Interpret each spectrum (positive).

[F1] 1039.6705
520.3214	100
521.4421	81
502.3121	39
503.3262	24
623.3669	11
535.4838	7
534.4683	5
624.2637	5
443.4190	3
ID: The ion is C52H101N2O14P2+. This ion alone may not settle the call. Much of the strong signal is not assigned to this ion. Elutes at 81.9 min. CE 35.

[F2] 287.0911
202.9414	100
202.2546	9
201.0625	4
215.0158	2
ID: The ion is C16H15O5+. This scan alone may not settle the call. Much of the strong signal is not assigned to this ion. Elutes at 80.2 min. CE 35.

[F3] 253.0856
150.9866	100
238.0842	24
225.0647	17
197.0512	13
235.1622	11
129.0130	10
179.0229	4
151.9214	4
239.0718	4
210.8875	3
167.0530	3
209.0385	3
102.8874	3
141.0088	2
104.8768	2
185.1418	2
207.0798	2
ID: Tentative composition C16H13O3+. This scan alone may not settle the call. Much of the strong signal is not assigned to this ion. Elutes at 80.5 min. CE 35.

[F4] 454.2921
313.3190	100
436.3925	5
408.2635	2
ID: Tentative composition C21H45NO7P+. This scan alone may not settle the call. Elutes at 81.7 min. CE 35.

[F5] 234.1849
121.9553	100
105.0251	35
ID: The ion is C15H24NO+. This scan alone may not settle the call. Much of the strong signal is not assigned to this ion. Elutes at 80.6 min. CE 35.

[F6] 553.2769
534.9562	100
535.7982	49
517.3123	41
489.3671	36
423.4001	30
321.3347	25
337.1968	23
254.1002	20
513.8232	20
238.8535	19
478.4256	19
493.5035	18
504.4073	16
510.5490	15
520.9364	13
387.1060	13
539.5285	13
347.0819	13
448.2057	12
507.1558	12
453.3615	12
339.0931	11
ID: Tentative composition C30H42NaO8+. Much of the strong signal is not assigned to this ion. The spectrum may be mixed. Elutes at 80.9 min. CE 35.

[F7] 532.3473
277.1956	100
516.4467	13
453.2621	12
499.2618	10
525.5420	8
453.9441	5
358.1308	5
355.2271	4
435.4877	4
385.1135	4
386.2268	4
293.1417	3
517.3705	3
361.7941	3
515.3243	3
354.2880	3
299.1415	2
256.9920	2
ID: Tentative composition C27H50NO9+. This scan alone may not settle the call. Elutes at 81.1 min. CE 35.
Assigned peaks: m/z 277.1956 C21H25+

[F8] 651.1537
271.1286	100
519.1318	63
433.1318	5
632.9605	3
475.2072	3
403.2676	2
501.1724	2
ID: The ion is C29H31O17+. This scan alone may not settle the call. Much of the strong signal is not assigned to this ion. Elutes at 81.7 min. CE 35.

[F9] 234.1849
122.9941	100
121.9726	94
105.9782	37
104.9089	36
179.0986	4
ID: Tentative composition C15H24NO+. Much of the strong signal is not assigned to this ion. Elutes at 80.8 min. CE 35.

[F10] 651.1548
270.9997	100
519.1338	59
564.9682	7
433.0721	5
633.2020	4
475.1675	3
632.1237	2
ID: The ion is C29H31O17+. This scan alone may not settle the call. Much of the strong signal is not assigned to this ion. Elutes at 81.1 min. CE 35.

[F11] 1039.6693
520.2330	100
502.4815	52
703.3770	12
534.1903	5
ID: Tentative composition C52H101N2O14P2+. This ion alone may not settle the call. Much of the strong signal is not assigned to this ion. Elutes at 80.5 min. CE 35.

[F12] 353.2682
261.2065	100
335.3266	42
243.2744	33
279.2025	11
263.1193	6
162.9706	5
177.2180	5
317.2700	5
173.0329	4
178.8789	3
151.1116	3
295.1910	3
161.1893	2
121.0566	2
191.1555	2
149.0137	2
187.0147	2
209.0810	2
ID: Ion C21H37O4+, likely [M+H]+ of C21H36O4; structure open. This scan alone may not settle the call. Elutes at 81.4 min. CE 35.
Assigned peaks: m/z 261.2065 C14H29O4+ (C7H8 lost)

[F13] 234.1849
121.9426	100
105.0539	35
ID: The ion is C15H24NO+. This scan alone may not settle the call. Much of the strong signal is not assigned to this ion. Elutes at 80.7 min. CE 35.

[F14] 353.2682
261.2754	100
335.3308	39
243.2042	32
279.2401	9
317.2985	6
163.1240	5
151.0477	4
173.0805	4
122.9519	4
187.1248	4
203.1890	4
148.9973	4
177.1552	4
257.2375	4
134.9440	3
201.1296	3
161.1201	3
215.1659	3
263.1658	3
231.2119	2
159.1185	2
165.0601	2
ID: The ion is C21H37O4+. This scan alone may not settle the call. Much of the strong signal is not assigned to this ion. Elutes at 80.9 min. CE 35.

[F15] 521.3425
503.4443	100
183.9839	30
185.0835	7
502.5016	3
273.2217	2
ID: Tentative composition C26H51NO7P+. The selected precursor is its M+1 isotope peak. Elutes at 81.6 min. CE 35.

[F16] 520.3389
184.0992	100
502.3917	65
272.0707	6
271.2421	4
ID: Tentative composition C26H51NO7P+. This scan alone may not settle the call. Much of the strong signal is not assigned to this ion. Elutes at 80.2 min. CE 35.

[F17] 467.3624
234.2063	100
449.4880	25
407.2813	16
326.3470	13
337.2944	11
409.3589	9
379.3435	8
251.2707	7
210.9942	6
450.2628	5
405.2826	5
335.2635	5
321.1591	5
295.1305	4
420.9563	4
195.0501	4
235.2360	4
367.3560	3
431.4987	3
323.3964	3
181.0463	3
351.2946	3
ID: Tentative composition C30H47N2O2+. This scan alone may not settle the call. Much of the strong signal is not assigned to this ion. Elutes at 80.3 min. CE 35.

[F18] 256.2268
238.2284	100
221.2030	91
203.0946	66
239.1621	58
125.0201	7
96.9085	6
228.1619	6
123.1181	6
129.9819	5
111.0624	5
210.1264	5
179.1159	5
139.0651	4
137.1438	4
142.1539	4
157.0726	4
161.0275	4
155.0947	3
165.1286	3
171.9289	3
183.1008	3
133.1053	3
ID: Tentative composition C15H30NO2+. Much of the strong signal is not assigned to this ion. Elutes at 80.8 min. CE 35.

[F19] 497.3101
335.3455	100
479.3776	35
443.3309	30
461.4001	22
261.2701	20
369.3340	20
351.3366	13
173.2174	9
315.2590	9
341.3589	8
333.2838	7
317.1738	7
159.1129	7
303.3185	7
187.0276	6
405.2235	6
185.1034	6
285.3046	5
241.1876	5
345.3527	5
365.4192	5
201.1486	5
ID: Tentative composition C27H45O8+. This scan alone may not settle the call. Much of the strong signal is not assigned to this ion. Elutes at 80.9 min. CE 35.

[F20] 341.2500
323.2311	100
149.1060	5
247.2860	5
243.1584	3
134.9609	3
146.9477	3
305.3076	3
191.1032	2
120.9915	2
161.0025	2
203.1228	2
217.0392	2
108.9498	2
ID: Tentative composition C20H37O2S+. This scan alone may not settle the call. Much of the strong signal is not assigned to this ion. Elutes at 80.2 min. CE 35.

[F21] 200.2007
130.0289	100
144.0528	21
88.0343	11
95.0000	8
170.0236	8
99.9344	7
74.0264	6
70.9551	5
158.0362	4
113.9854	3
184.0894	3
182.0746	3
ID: Tentative composition C12H26NO+. Much of the strong signal is not assigned to this ion. Elutes at 81.2 min. CE 35.

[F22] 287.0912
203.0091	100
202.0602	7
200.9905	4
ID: The ion is C16H15O5+. This scan alone may not settle the call. Much of the strong signal is not assigned to this ion. Elutes at 81.4 min. CE 35.

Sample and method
Listed for the study as a whole: Petroselinum crispum, blank sample
Instrument: LTQ-FT (Thermo Fisher Scientific)
Sample metadata: treatment: greenhouse grown, 34S labeled; tissue: shoot; cultivar: Paramount
Title: LC-MS analysis of parsley
Repository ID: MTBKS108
